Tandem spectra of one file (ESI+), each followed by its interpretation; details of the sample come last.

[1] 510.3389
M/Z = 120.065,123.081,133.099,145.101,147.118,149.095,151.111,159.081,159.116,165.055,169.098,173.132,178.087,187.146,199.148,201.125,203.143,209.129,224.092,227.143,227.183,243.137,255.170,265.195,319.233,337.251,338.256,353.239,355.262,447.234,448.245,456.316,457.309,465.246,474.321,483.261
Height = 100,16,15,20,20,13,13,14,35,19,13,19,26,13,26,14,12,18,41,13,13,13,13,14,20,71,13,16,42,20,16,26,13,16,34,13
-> Small ions: 173.132 C13H17+, 159.116 C12H15+, 145.101 C11H13+, 123.081 C8H11O+, 120.065 C4H10NO3+. RT = 4.4 min

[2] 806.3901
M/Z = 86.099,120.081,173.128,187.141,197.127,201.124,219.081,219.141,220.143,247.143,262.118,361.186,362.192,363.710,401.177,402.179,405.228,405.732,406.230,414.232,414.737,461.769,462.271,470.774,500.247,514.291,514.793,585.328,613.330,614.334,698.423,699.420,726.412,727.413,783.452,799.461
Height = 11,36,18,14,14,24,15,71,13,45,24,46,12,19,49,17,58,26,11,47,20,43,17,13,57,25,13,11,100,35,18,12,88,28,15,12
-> Small ions: 173.128 C8H17N2O2+, 120.081 C8H10N+. RT = 4.1 min

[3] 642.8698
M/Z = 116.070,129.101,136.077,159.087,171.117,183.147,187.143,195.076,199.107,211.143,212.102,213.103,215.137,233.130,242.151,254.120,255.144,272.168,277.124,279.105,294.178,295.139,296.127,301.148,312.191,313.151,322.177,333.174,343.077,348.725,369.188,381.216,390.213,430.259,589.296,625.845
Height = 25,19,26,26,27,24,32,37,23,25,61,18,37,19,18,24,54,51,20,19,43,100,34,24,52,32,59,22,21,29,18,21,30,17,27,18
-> Precursor loses NH3 to 625.845. Small ions: 171.117 C13H15+, 116.070 C5H10NO2+. RT = 3.7 min

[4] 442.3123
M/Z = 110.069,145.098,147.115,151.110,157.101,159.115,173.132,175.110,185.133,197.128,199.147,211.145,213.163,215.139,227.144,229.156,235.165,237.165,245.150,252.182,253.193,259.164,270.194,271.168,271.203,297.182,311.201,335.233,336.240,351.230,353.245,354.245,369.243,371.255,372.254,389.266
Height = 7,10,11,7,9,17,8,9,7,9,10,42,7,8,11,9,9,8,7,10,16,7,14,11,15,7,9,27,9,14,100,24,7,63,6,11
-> Small ions: 173.132 C13H17+, 157.101 C12H13+. RT = 4.3 min

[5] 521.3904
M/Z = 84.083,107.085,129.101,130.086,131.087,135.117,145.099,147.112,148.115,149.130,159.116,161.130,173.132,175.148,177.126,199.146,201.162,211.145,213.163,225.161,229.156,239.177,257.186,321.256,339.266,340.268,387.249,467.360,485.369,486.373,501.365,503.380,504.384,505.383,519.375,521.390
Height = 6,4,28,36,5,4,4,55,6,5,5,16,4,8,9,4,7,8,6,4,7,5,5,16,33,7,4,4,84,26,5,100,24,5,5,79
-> Precursor loses H2O to 503.380, 2 H2O to 485.369. Small ions: 159.116 C12H15+. RT = 4.3 min

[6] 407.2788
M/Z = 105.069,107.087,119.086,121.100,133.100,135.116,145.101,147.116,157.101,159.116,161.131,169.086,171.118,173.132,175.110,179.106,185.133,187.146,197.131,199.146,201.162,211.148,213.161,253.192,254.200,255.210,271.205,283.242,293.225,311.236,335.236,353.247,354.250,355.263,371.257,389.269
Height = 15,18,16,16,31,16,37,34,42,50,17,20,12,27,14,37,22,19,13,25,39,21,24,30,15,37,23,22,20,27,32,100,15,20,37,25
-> Likely formula C24H38O5 ([M+H]+, ion C24H39O5+). Class: Steroids and steroid derivatives. RT = 4.2 min.
Assigned peaks: 119.086 = C9H11+ | 121.100 = C9H13+ | 133.100 = C10H13+ | 135.116 = C10H15+ | 145.101 = C11H13+ | 147.116 = C11H15+ | 157.101 = C12H13+ | 159.116 = C12H15+ | 161.131 = C12H17+ | 169.086 = C9H13O3+ | 171.118 = C13H15+ | 173.132 = C13H17+ | 179.106 = C11H15O2+ | 185.133 = C14H17+ | 211.148 = C16H19+ loss of C8H20O5 | 255.210 = C19H27+ loss of C5H12O5 | 271.205 = C19H27O+ loss of C5H12O4 | 283.242 = C21H31+ loss of C3H8O5 | 311.236 = C22H31O+ loss of C2H8O4 | 335.236 = C24H31O+ loss of H8O4 | 353.247 = C24H33O2+ loss of 3 H2O | 371.257 = C24H35O3+ loss of 2 H2O | 389.269 = C24H37O4+ loss of H2O

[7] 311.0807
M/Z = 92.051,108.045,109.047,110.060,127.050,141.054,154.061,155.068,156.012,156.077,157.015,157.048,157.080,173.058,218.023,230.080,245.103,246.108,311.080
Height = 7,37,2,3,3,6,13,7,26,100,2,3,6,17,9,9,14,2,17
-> [M+H]+ of C12H14N4O4S, probably Sulfadimethoxine, COc1cc(NS(=O)(=O)c2ccc(N)cc2)nc(OC)n1. Class: Benzene and substituted derivatives. RT = 3.8 min.
Assigned peaks: 108.045 = C6H6NO+ | 141.054 = C7H9O3+ loss of C5H6N4OS | 154.061 = C6H8N3O2+ from *Nc1cc(OC)nc(OC)n1 | 156.012 = C6H6NO2S+ from *S(=O)(=O)c1ccc(N)cc1 | 156.077 = C6H10N3O2+ from *Nc1cc(OC)nc(OC)n1 | 173.058 = C9H7N3O+• | 218.023 = C6H8N3O4S+ from *S(=O)(=O)Nc1cc(OC)nc(OC)n1 | 245.103 = C12H13N4O2+ loss of H2O2S | 311.080 = C12H15N4O4S+ (precursor)
Possible structures for C12H14N4O4S [M+H]+ (probability): Sulfadimethoxine, COc1cc(NS(=O)(=O)c2ccc(N)cc2)nc(OC)n1 78% | sulphamoprine, COc1cc(OC)nc(NS(=O)(=O)c2ccc(N)cc2)n1 9% | Sulfadoxine, COc1ncnc(NS(=O)(=O)c2ccc(N)cc2)c1OC 5% | other 8%

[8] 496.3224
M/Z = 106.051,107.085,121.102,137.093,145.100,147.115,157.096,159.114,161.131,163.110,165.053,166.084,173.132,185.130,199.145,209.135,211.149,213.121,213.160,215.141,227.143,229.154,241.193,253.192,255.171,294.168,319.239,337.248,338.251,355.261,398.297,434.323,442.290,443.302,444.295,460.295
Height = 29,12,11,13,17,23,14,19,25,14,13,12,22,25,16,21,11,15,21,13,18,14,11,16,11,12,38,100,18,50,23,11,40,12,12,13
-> Precursor loses 3 H2O to 442.290. Small ions: 173.132 C13H17+, 121.102 C9H13+. RT = 4.2 min

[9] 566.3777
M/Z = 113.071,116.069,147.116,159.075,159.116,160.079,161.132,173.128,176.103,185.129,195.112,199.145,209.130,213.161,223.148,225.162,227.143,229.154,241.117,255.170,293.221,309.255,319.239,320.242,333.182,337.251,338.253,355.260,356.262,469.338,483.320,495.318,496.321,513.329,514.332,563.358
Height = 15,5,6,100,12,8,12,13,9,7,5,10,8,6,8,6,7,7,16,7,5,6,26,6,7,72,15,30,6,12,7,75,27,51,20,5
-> Tentative composition C30H52N3O7+. This scan alone may not settle the call. RT = 4.2 min.
Assigned peaks: 113.071 = C5H9N2O+ | 159.075 = C6H11N2O3+ | 161.132 = C12H17+ | 173.128 = C8H17N2O2+ | 176.103 = C6H14N3O3+ | 185.129 = C9H17N2O2+ | 195.112 = C10H15N2O2+ | 199.145 = C10H19N2O2+ | 223.148 = C17H19+ | 227.143 = C16H19O+ | 229.154 = C11H21N2O3+ | 255.170 = C13H23N2O3+ | 293.221 = C17H29N2O2+ | 309.255 = C18H33N2O2+ | 319.239 = C19H31N2O2+ | 333.182 = C18H25N2O4+ | 355.260 = C19H35N2O4+ | 469.338 = C26H47NO6+• | 495.318 = C27H45NO7+•

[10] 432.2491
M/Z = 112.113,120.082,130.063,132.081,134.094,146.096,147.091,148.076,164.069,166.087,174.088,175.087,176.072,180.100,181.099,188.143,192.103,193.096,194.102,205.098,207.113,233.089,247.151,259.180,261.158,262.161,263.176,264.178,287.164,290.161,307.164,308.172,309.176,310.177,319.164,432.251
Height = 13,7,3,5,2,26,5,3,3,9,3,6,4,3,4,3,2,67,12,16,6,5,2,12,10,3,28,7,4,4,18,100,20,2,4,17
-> Small ions: 146.096 C10H12N+, 132.081 C9H10N+, 112.113 C7H14N+. RT = 3.8 min

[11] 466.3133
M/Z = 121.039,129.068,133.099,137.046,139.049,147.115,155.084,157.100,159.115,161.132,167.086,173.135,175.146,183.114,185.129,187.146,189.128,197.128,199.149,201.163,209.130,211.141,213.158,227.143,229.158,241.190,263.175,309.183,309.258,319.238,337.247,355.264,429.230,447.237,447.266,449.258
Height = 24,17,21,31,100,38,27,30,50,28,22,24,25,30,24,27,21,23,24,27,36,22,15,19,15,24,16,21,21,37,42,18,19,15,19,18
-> Tentative composition C24H45NNaO6+. Another ion of the same compound would help confirm this. RT = 4.4 min.
Assigned peaks: 137.046 = C7H7NO2+• | 161.132 = C12H17+ | 167.086 = C13H11+ | 189.128 = C13H17O+ | 227.143 = C16H19O+ | 229.158 = C16H21O+ | 309.258 = C23H33+ loss of CH12NNaO6

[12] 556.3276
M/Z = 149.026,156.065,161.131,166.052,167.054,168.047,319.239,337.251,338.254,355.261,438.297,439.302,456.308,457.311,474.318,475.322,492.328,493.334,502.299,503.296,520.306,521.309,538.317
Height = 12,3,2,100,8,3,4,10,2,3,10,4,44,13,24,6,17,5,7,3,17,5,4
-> Tentative composition C29H50NO7S+. This scan alone may not settle the call. RT = 4.2 min.
Assigned peaks: 166.052 = C5H12NO3S+ | 456.308 = C25H44O7+• | 502.299 = C29H44NO4S+ loss of 3 H2O

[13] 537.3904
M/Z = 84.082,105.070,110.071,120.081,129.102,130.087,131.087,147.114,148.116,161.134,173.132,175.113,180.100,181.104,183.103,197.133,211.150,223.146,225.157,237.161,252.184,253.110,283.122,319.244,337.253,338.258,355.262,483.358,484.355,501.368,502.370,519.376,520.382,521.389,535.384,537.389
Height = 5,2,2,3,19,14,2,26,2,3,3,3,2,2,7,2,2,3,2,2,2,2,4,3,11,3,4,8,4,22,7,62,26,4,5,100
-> The ion is C30H53N2O6+. This scan alone may not settle the call. RT = 3.9 min

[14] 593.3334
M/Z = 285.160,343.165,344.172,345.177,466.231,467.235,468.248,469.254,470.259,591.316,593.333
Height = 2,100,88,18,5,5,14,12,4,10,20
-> Likely formula C33H44N4O6 ([M+H]+, ion C33H45N4O6+). RT = 4.1 min

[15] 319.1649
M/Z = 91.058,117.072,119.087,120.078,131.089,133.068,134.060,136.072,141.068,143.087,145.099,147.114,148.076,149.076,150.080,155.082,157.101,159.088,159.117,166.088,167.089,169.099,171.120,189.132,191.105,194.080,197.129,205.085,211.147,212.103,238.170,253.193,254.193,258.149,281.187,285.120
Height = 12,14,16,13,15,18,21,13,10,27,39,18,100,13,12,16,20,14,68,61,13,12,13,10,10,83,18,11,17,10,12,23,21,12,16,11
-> Likely formula C17H22N2O4 ([M+H]+, ion C17H23N2O4+). RT = 3.8 min

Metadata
Source: Mus musculus
Acquired on: impact
Material: caecum tissue
Method: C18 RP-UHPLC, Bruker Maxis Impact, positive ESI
Health: healthy
Extract: methanol-water (1:1)
Data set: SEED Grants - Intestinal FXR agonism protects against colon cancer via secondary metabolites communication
Keywords: SEED Grants, Mouse, GNPS, Metabolomics
